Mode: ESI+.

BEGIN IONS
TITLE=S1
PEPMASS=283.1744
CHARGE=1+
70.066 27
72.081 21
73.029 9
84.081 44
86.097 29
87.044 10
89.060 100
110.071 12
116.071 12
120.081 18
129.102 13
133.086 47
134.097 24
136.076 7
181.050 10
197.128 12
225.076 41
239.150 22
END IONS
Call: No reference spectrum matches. No formula scored well. Low-mass fragments fit 116.071 C5H10NO2+, 89.060 C4H9O2+, 87.044 C4H7O2+, 86.097 C5H12N+, 84.081 C5H10N+, 73.029 C3H5O2+, 72.081 C4H10N+, 70.066 C4H8N+. Retention 82 s.

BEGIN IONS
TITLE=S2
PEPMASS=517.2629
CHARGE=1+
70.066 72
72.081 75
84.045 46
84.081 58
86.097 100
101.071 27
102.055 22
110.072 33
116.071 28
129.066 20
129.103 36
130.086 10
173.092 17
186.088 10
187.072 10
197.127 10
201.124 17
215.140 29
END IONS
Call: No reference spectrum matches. No formula scored well. Low-mass fragments fit 173.092 C7H13N2O3+, 116.071 C5H10NO2+, 102.055 C4H8NO2+, 101.071 C4H9N2O+, 86.097 C5H12N+, 84.081 C5H10N+, 84.045 C4H6NO+, 72.081 C4H10N+, 70.066 C4H8N+. Retention 82 s.

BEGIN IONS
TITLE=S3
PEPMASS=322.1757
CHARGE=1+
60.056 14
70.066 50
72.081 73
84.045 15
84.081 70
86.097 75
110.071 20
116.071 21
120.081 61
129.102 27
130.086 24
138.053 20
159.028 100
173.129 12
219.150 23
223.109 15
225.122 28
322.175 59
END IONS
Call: Best ion formula, uncertain: C16H24N3O4+. (p = 0.72). Retention 86 s.
Possible structures for C16H23N3O4 [M+H]+ (probability): Phe-Val-Gly, CC(C)C(NC(=O)C(N)Cc1ccccc1)C(=O)NCC(=O)O, p=15%; something else, p=85%
Peaks: 70.066 C4H8N+; 72.081 C4H10N+; 84.045 C4H6NO+; 84.081 C5H10N+; 86.097 C5H12N+; 110.071 C5H8N3+; 116.071 C5H10NO2+; 159.028 C4H5N3O4+•; 173.129 C8H17N2O2+ (loss of C8H7NO2); 219.150 C13H19N2O+ (loss of C3H5NO3); 223.109 C11H15N2O3+ (loss of C5H9NO); 322.175 C16H24N3O4+ precursor

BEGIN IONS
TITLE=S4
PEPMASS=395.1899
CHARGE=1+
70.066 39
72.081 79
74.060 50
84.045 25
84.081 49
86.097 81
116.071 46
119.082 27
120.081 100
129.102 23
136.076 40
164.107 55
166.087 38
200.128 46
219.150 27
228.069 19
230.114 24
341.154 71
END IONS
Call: [M+H]+ of C18H26N4O6; a weak lead is Gln-Thr-Phe, CC(O)C(NC(=O)C(N)CCC(N)=O)C(=O)NC(Cc1ccccc1)C(=O)O or something close to it. This scan alone may not settle the call. (p = 0.50). Retention 88 s.
Possible structures for C18H26N4O6 [M+H]+ (probability): Gln-Thr-Phe, CC(O)C(NC(=O)C(N)CCC(N)=O)C(=O)NC(Cc1ccccc1)C(=O)O, p=50%; something else, p=50%
Peaks: 70.066 C4H8N+; 72.081 C4H10N+; 74.060 C3H8NO+; 84.045 C4H6NO+; 84.081 C5H10N+; 86.097 C5H12N+; 116.071 C5H10NO2+; 119.082 C4H11N2O2+; 136.076 C8H10NO+; 164.107 C10H14NO+; 166.087 C9H12NO2+; 200.128 C10H18NO3+ (loss of C8H9N3O3); 219.150 C13H19N2O+ (loss of C5H8N2O5); 230.114 C9H16N3O4+ (loss of C9H11NO2)

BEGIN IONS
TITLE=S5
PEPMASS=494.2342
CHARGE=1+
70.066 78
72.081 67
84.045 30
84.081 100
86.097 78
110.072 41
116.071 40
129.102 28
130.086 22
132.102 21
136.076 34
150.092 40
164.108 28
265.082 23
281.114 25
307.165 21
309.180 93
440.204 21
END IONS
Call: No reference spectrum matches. No formula scored well. Mass differences fit 3 H2O to 440.204. Low-mass fragments fit 164.108 C10H14NO+, 116.071 C5H10NO2+, 86.097 C5H12N+, 84.081 C5H10N+, 84.045 C4H6NO+, 72.081 C4H10N+, 70.066 C4H8N+. Retention 87 s.

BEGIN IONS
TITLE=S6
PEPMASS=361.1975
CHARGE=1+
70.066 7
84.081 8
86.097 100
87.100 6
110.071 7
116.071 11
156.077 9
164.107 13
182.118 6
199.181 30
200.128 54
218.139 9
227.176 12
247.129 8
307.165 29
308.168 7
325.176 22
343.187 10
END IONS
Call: Likely formula C16H28N2O7 ([M+H]+, ion C16H29N2O7+). (p = 0.90). Retention 85 s.
Peaks: 70.066 C4H8N+; 84.081 C5H10N+; 86.097 C5H12N+; 116.071 C5H10NO2+; 164.107 C10H14NO+ (loss of C6H15NO6); 182.118 C10H16NO2+ (loss of C6H13NO5); 199.181 C11H23N2O+ (loss of C5H6O6); 200.128 C10H18NO3+ (loss of C6H11NO4); 218.139 C10H20NO4+ (loss of C6H9NO3); 227.176 C12H23N2O2+ (loss of C4H6O5); 247.129 C10H19N2O5+ (loss of C6H10O2); 307.165 C16H23N2O4+ (loss of 3 H2O); 325.176 C16H25N2O5+ (loss of 2 H2O); 343.187 C16H27N2O6+ (loss of H2O)

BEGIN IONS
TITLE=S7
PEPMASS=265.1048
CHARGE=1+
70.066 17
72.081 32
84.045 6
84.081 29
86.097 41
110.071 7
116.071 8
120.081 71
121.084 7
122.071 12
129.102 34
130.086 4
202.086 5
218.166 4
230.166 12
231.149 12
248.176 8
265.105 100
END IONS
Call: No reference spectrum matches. No formula scored well. Low-mass fragments fit 116.071 C5H10NO2+, 86.097 C5H12N+, 84.081 C5H10N+, 84.045 C4H6NO+, 72.081 C4H10N+, 70.066 C4H8N+. Retention 88 s.

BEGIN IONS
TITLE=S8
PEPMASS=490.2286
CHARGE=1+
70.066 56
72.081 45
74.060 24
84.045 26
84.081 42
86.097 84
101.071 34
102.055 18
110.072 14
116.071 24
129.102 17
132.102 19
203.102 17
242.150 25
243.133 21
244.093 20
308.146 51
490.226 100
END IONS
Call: Best ion formula, uncertain: C21H33N5NaO7+. This ion alone may not settle the call. (p = 0.72). Retention 84 s.
Peaks: 70.066 C4H8N+; 72.081 C4H10N+; 74.060 C3H8NO+; 84.045 C4H6NO+; 84.081 C5H10N+; 86.097 C5H12N+; 101.071 C4H9N2O+; 102.055 C4H8NO2+; 110.072 C5H8N3+; 116.071 C5H10NO2+; 132.102 C6H14NO2+; 203.102 C8H15N2O4+; 242.150 C11H20N3O3+; 244.093 C9H14N3O5+; 490.226 C21H33N5NaO7+ precursor

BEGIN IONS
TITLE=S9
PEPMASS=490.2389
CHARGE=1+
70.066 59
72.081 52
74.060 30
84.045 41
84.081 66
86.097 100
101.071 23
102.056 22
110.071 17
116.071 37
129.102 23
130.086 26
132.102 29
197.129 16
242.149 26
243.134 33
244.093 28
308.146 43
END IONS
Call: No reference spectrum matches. Tentative formulas, best first: C21H36N3O10+ (score 0.09, explains 100%). Low-mass fragments fit 116.071 C5H10NO2+, 102.056 C4H8NO2+, 101.071 C4H9N2O+, 86.097 C5H12N+, 84.081 C5H10N+, 84.045 C4H6NO+, 74.060 C3H8NO+, 72.081 C4H10N+, 70.066 C4H8N+. Retention 83 s.

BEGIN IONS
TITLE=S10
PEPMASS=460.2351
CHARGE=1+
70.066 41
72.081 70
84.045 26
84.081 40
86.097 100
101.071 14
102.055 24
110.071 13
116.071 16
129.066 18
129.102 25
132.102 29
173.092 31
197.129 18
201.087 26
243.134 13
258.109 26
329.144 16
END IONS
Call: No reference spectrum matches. No formula scored well. Low-mass fragments fit 129.066 C5H9N2O2+, 116.071 C5H10NO2+, 102.055 C4H8NO2+, 101.071 C4H9N2O+, 86.097 C5H12N+, 84.081 C5H10N+, 84.045 C4H6NO+, 72.081 C4H10N+, 70.066 C4H8N+. Retention 87 s.

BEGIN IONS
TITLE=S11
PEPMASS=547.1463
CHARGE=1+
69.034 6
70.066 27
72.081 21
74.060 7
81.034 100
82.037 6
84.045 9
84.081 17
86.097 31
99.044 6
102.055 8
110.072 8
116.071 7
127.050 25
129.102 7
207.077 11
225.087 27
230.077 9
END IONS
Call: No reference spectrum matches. No formula scored well. Low-mass fragments fit 127.050 C5H7N2O2+, 116.071 C5H10NO2+, 102.055 C4H8NO2+, 86.097 C5H12N+, 84.081 C5H10N+, 84.045 C4H6NO+, 74.060 C3H8NO+, 72.081 C4H10N+, 70.066 C4H8N+, 69.034 C4H5O+. Retention 89 s.

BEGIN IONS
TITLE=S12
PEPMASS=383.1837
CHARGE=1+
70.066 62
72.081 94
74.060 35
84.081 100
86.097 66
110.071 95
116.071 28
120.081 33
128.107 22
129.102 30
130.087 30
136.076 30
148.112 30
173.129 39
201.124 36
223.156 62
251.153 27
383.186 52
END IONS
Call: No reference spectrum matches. No formula scored well. Low-mass fragments fit 148.112 C10H14N+, 116.071 C5H10NO2+, 86.097 C5H12N+, 84.081 C5H10N+, 74.060 C3H8NO+, 72.081 C4H10N+, 70.066 C4H8N+. Retention 84 s.

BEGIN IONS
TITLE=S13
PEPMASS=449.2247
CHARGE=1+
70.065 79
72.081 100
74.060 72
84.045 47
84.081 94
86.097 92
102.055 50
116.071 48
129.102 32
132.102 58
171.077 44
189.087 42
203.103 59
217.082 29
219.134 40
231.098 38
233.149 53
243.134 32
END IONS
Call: Best ion formula, uncertain: C18H33N4O9+. (p = 0.56). Retention 84 s.
Peaks: 70.065 C4H8N+; 72.081 C4H10N+; 74.060 C3H8NO+; 84.045 C4H6NO+; 84.081 C5H10N+; 86.097 C5H12N+; 102.055 C4H8NO2+; 116.071 C5H10NO2+; 132.102 C6H14NO2+; 171.077 C7H11N2O3+; 189.087 C7H13N2O4+; 203.103 C8H15N2O4+; 217.082 C8H13N2O5+; 219.134 C9H19N2O4+; 231.098 C9H15N2O5+; 233.149 C10H21N2O4+; 243.134 C11H19N2O4+

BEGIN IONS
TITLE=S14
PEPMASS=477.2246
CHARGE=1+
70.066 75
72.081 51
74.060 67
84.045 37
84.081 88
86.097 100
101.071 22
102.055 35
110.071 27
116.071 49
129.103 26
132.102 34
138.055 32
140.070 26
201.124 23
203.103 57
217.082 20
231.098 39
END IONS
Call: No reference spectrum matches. No formula scored well. Low-mass fragments fit 116.071 C5H10NO2+, 102.055 C4H8NO2+, 101.071 C4H9N2O+, 86.097 C5H12N+, 84.081 C5H10N+, 84.045 C4H6NO+, 74.060 C3H8NO+, 72.081 C4H10N+, 70.066 C4H8N+. Retention 82 s.

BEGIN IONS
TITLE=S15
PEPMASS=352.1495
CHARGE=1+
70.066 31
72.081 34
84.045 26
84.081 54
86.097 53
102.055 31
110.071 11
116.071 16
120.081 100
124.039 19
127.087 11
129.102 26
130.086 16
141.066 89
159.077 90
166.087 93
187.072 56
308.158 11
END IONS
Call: [M+H]+ of C16H21N3O6; a weak lead is Gly-Glu-Phe, NCC(=O)NC(CCC(=O)O)C(=O)NC(Cc1ccccc1)C(=O)O or something close to it. (p = 0.65). Retention 88 s.
Possible structures for C16H21N3O6 [M+H]+ (probability): Gly-Glu-Phe, NCC(=O)NC(CCC(=O)O)C(=O)NC(Cc1ccccc1)C(=O)O, p=65%; Glu-Gly-Phe, NC(CCC(=O)O)C(=O)NCC(=O)NC(Cc1ccccc1)C(=O)O, p=4%; something else, p=31%
Peaks: 70.066 C4H8N+; 72.081 C4H10N+; 84.045 C4H6NO+; 84.081 C5H10N+; 86.097 C5H12N+; 102.055 C4H8NO2+; 110.071 C5H8N3+; 116.071 C5H10NO2+; 124.039 C6H6NO2+; 127.087 C6H11N2O+; 141.066 C6H9N2O2+; 159.077 C6H11N2O3+ (loss of C10H11NO3); 166.087 C9H12NO2+ (loss of C7H10N2O4); 187.072 C7H11N2O4+ (loss of C9H11NO2)

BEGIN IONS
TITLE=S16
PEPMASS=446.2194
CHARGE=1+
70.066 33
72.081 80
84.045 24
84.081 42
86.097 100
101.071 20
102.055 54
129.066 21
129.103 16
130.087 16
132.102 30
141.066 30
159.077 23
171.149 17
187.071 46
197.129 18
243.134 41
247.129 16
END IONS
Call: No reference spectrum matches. No formula scored well. Low-mass fragments fit 141.066 C6H9N2O2+, 102.055 C4H8NO2+, 101.071 C4H9N2O+, 86.097 C5H12N+, 84.081 C5H10N+, 84.045 C4H6NO+, 72.081 C4H10N+, 70.066 C4H8N+. Retention 86 s.

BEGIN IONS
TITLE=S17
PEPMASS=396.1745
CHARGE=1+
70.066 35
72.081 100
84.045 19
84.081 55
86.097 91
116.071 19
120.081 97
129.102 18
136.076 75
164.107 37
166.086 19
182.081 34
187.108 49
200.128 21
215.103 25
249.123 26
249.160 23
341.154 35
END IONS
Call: Likely formula C18H25N3O7 ([M+H]+, ion C18H26N3O7+). This scan alone may not settle the call. (p = 0.92). Retention 83 s.
Possible structures for C18H25N3O7 [M+H]+ (probability): Val-Asp-Tyr, CC(C)C(N)C(=O)NC(CC(=O)O)C(=O)NC(Cc1ccc(O)cc1)C(=O)O, p=44%; something else, p=56%
Peaks: 70.066 C4H8N+; 72.081 C4H10N+; 84.045 C4H6NO+; 84.081 C5H10N+; 86.097 C5H12N+; 116.071 C5H10NO2+; 136.076 C8H10NO+; 164.107 C10H14NO+; 166.086 C9H12NO2+; 182.081 C9H12NO3+; 187.108 C8H15N2O3+; 200.128 C10H18NO3+ (loss of C8H8N2O4); 215.103 C9H15N2O4+ (loss of C9H11NO3); 249.123 C13H17N2O3+ (loss of C5H9NO4); 249.160 C14H21N2O2+ (loss of C4H5NO5)

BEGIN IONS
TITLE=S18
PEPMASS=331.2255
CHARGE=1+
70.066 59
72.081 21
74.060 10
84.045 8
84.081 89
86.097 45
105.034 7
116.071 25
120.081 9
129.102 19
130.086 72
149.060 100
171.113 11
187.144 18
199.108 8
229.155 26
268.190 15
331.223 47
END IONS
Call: Likely formula C16H30N2O5 ([M+H]+, ion C16H31N2O5+). (p = 0.73). Retention 89 s.
Peaks: 70.066 C4H8N+; 72.081 C4H10N+; 74.060 C3H8NO+; 84.045 C4H6NO+; 84.081 C5H10N+; 86.097 C5H12N+; 105.034 C7H5O+; 116.071 C5H10NO2+; 149.060 C9H9O2+ (loss of C7H22N2O3); 171.113 C8H15N2O2+ (loss of C8H16O3); 187.144 C9H19N2O2+ (loss of C7H12O3); 199.108 C9H15N2O3+ (loss of C7H16O2); 229.155 C11H21N2O3+ (loss of C5H10O2); 268.190 C15H26NO3+ (loss of CH5NO2); 331.223 C16H31N2O5+ precursor

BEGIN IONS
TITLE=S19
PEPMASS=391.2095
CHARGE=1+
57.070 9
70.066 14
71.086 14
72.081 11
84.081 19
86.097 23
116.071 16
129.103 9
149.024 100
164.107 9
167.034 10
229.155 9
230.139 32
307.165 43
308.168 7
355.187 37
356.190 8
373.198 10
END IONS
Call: Likely formula C17H30N2O8 ([M+H]+, ion C17H31N2O8+). Likely class: Carboxylic acids and derivatives. This scan alone may not settle the call. (p = 0.88). Retention 89 s.
Possible structures for C17H30N2O8 [M+H]+ (probability): CC(C)CC(NCC(=O)C(O)C(O)C(O)CO)C(=O)N1CCCC1C(=O)O (in silico), p=12%; something else, p=88%
Peaks: 57.070 C4H9+; 70.066 C4H8N+; 71.086 C5H11+; 72.081 C4H10N+; 84.081 C5H10N+; 86.097 C5H12N+; 116.071 C5H10NO2+; 149.024 C8H5O3+; 164.107 C10H14NO+; 167.034 C8H7O4+; 229.155 C11H21N2O3+ (loss of C6H10O5); 230.139 C11H20NO4+ (loss of C6H11NO4); 307.165 C16H23N2O4+ (loss of CH8O4); 355.187 C17H27N2O6+ (loss of 2 H2O); 373.198 C17H29N2O7+ (loss of H2O)

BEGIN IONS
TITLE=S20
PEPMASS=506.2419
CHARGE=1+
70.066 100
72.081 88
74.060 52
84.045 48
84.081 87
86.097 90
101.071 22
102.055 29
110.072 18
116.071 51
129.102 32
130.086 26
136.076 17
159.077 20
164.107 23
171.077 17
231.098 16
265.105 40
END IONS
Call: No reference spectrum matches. No formula scored well. Low-mass fragments fit 116.071 C5H10NO2+, 102.055 C4H8NO2+, 101.071 C4H9N2O+, 86.097 C5H12N+, 84.081 C5H10N+, 84.045 C4H6NO+, 74.060 C3H8NO+, 72.081 C4H10N+, 70.066 C4H8N+. Retention 87 s.

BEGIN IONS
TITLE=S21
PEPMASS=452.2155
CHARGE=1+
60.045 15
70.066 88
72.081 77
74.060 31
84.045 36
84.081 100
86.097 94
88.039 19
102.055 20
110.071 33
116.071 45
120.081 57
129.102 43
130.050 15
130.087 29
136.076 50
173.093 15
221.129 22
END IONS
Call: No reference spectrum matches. No formula scored well. Low-mass fragments fit 130.050 C5H8NO3+, 116.071 C5H10NO2+, 110.071 C5H8N3+, 102.055 C4H8NO2+, 88.039 C3H6NO2+, 86.097 C5H12N+, 84.081 C5H10N+, 84.045 C4H6NO+, 74.060 C3H8NO+, 72.081 C4H10N+, 70.066 C4H8N+, 60.045 C2H6NO+. Retention 88 s.

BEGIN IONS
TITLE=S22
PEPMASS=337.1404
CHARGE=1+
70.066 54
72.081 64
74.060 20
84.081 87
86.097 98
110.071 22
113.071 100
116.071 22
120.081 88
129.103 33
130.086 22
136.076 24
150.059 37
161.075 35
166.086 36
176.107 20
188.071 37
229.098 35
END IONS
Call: Best ion formula, uncertain: C16H21N2O6+. This ion alone may not settle the call. (p = 0.75). Retention 85 s.
Peaks: 70.066 C4H8N+; 72.081 C4H10N+; 74.060 C3H8NO+; 84.081 C5H10N+; 86.097 C5H12N+; 113.071 C5H9N2O+; 116.071 C5H10NO2+; 136.076 C8H10NO+; 166.086 C9H12NO2+ (loss of C7H9NO4); 176.107 C11H14NO+ (loss of C5H7NO5); 188.071 C11H10NO2+ (loss of C5H11NO4); 229.098 C13H13N2O2+ (loss of C3H8O4)

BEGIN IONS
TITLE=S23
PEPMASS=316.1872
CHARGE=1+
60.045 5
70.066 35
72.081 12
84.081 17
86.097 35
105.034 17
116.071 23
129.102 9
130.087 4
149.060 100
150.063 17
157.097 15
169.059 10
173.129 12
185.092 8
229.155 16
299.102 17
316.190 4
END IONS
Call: [M+H]+ of C14H25N3O5; a weak lead is Ser-Pro-Ile, CCC(C)C(NC(=O)C1CCCN1C(=O)C(N)CO)C(=O)O or something close to it. (p = 0.51). Retention 84 s.
Possible structures for C14H25N3O5 [M+H]+ (probability): Ser-Pro-Ile, CCC(C)C(NC(=O)C1CCCN1C(=O)C(N)CO)C(=O)O, p=14%; something else, p=86%
Peaks: 60.045 C2H6NO+; 70.066 C4H8N+; 72.081 C4H10N+; 84.081 C5H10N+; 86.097 C5H12N+; 105.034 C7H5O+; 116.071 C5H10NO2+; 149.060 C9H9O2+ (loss of C5H17N3O3); 157.097 C7H13N2O2+ (loss of C7H13NO3); 173.129 C8H17N2O2+ (loss of C6H9NO3); 185.092 C8H13N2O3+ (loss of C6H13NO2); 229.155 C11H21N2O3+ (loss of C3H5NO2); 316.190 C14H26N3O5+ precursor

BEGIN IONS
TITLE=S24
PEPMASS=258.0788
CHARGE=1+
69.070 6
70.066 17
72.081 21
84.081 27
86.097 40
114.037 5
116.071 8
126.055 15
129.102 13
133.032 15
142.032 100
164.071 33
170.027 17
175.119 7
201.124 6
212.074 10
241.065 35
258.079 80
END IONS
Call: Likely formula C11H15NO4S ([M+H]+, ion C11H16NO4S+). (p = 0.89). Retention 87 s.
Peaks: 69.070 C5H9+ (loss of C6H7NO4S); 70.066 C4H8N+ (loss of C7H8O4S); 72.081 C4H10N+ (loss of C7H6O4S); 84.081 C5H10N+ (loss of C6H6O4S); 86.097 C5H12N+ (loss of C6H4O4S); 114.037 C5H8NS+ (loss of C6H8O4); 116.071 C5H10NO2+ (loss of C6H6O2S); 126.055 C6H8NO2+ (loss of C5H8O2S); 133.032 C5H9O2S+ (loss of C6H7NO2); 142.032 C6H8NOS+ (loss of C5H8O3); 164.071 C9H10NO2+ (loss of C2H6O2S); 170.027 C7H8NO2S+ (loss of C4H8O2); 212.074 C10H14NO2S+ (loss of CH2O2); 258.079 C11H16NO4S+ precursor

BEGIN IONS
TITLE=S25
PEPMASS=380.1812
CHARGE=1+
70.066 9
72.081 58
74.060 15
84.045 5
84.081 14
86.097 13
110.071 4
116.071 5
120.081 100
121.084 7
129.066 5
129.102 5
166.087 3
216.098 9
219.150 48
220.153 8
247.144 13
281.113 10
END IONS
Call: [M+H]+ of C18H25N3O6; a weak lead is Val-Phe-Asp, CC(C)C(N)C(=O)NC(Cc1ccccc1)C(=O)NC(CC(=O)O)C(=O)O or something close to it. (p = 0.70). Retention 83 s.
Possible structures for C18H25N3O6 [M+H]+ (probability): Val-Phe-Asp, CC(C)C(N)C(=O)NC(Cc1ccccc1)C(=O)NC(CC(=O)O)C(=O)O, p=70%; something else, p=30%
Peaks: 70.066 C4H8N+; 72.081 C4H10N+; 74.060 C3H8NO+; 84.045 C4H6NO+; 84.081 C5H10N+; 86.097 C5H12N+; 116.071 C5H10NO2+; 129.066 C5H9N2O2+; 216.098 C8H14N3O4+ (loss of C10H12O2); 219.150 C13H19N2O+ (loss of C5H7NO5); 247.144 C14H19N2O2+ (loss of C4H7NO4); 281.113 C13H17N2O5+ (loss of C5H9NO)

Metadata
Source: Mus musculus
Acquired on: Q Exactive
Method: C18 UHPLC, Q Exactive, positive mode
Material: feces
Strain: C57BL/6N
Title: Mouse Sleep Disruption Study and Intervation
